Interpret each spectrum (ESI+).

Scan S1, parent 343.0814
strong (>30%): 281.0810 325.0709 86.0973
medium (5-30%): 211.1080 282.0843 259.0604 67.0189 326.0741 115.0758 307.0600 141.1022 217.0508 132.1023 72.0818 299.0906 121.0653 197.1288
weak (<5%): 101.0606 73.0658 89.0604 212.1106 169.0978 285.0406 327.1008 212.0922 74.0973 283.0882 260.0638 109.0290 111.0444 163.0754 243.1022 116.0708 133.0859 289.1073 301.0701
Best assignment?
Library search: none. No formula scored well. Mass differences fit H2O to 325.0709. By mass alone: 132.1023 C6H14NO2+, 121.0653 C8H9O+, 115.0758 C6H11O2+, 86.0973 C5H12N+. It comes off at 278 s.

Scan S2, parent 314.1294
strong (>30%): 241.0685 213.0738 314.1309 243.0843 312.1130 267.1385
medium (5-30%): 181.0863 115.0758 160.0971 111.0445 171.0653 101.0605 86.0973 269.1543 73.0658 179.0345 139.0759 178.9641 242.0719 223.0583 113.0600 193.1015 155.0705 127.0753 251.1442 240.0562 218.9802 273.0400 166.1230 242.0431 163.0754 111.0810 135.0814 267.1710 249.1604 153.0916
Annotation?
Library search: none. No formula scored well. By mass alone: 135.0814 C9H11O+, 113.0600 C6H9O2+, 111.0810 C7H11O+, 111.0445 C6H7O2+, 101.0605 C5H9O2+, 86.0973 C5H12N+. It comes off at 279 s.

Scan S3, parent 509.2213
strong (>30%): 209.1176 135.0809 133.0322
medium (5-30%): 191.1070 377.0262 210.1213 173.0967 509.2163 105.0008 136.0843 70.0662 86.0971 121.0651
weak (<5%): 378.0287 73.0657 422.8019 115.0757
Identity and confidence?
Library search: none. No formula scored well. By mass alone: 135.0809 C9H11O+, 121.0651 C8H9O+, 86.0971 C5H12N+. It comes off at 279 s.

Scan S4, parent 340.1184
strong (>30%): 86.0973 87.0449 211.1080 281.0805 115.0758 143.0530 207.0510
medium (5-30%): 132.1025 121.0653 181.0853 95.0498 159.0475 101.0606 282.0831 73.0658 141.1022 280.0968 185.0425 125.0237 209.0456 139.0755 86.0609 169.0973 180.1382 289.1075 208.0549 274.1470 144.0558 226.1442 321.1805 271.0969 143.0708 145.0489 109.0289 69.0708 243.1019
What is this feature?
Tentative composition C19H18NO5+. This ion alone may not settle the call. It comes off at 279 s.

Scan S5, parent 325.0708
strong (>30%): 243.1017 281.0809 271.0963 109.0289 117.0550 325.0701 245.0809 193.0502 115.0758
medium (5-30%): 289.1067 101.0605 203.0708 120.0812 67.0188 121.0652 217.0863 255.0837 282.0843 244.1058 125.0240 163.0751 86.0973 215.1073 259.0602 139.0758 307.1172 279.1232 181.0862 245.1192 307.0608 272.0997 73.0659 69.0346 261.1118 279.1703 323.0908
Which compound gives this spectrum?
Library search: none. No formula scored well. Mass differences fit H2O to 307.0608, CO2 to 281.0809. By mass alone: 125.0240 C6H5O3+, 121.0652 C8H9O+, 120.0812 C8H10N+, 117.0550 C5H9O3+, 115.0758 C6H11O2+, 109.0289 C6H5O2+, 101.0605 C5H9O2+, 86.0973 C5H12N+, 67.0188 C4H3O+. It comes off at 279 s.

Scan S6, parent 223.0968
strong (>30%): 181.0862 [C10H13O3+ (C2H2O lost)] 180.1021 139.0757 [C8H11O2+ (C4H4O2 lost)]
medium (5-30%): 135.0808 [C9H11O+ (C3H4O3 lost)] 200.9727 62.0195 115.0758 [C6H11O2+] 109.0289 [C6H5O2+] 163.0752 [C10H11O2+ (C2H4O2 lost)] 177.9566 155.9750 156.9832 182.0905 137.0602 [C8H9O2+ (C4H6O2 lost)] 121.0288 [C7H5O2+] 73.0658 [C4H9O+] 137.9548 179.0226 83.0499 [C5H7O+] 191.0705 [C11H11O3+ (CH4O lost)] 107.0861 [C8H11+]
weak (<5%): 174.9937 182.1178 199.9553 140.0790 206.1612 155.9645 177.0552 154.9677 101.0607 121.0653 201.9738 223.0953 [C12H15O4+ precursor] 109.0655 123.0450 195.0635
What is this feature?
C12H15O4+; most likely C12H14O4 as [M+H]+. No structure assigned. It comes off at 277 s.

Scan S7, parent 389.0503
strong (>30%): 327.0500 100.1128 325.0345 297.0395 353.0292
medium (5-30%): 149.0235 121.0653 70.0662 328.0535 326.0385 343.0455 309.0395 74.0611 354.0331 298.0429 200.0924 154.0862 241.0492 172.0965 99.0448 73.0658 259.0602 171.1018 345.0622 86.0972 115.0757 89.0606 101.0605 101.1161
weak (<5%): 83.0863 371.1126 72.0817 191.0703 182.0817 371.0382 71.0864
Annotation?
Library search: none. Candidate ion formulas, none certain: C10H17N2O12S+ (score 0.09, explains 85%). Mass differences fit 2 H2O to 353.0292, CH2O2 to 343.0455, CH2O2 + H2O to 325.0345. By mass alone: 121.0653 C8H9O+, 115.0757 C6H11O2+, 101.0605 C5H9O2+, 100.1128 C6H14N+, 99.0448 C5H7O2+, 89.0606 C4H9O2+, 86.0972 C5H12N+, 73.0658 C4H9O+. It comes off at 279 s.

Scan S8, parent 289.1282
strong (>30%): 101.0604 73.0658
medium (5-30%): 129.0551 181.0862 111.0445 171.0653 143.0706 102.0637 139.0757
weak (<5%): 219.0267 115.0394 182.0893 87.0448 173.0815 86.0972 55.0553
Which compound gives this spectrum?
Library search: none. Candidate ion formulas, none certain: C13H21O7+ (score 0.86, explains 82%). Top candidate: [M+H]+ of C13H20O7. Assuming C13H21O7+: assigned ions: 181.0862 C10H13O3+, 171.0653 C8H11O4+, 143.0706 C7H11O3+, 139.0757 C8H11O2+, 129.0551 C6H9O3+, 111.0445 C6H7O2+, 101.0604 C5H9O2+, 73.0658 C4H9O+. Mass differences fit C6H10O4 to 143.0706. It comes off at 278 s.

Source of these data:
Source: Fusarium fujikuroi
Instrument: Q Exactive
Run details: material: culture extract; treatment: conditioned medium of R. solanacearum GMI1000 (ralsolamycin producer); medium: low-nitrogen ICI medium (6 mM NH4NO3)
Project: Fusarium
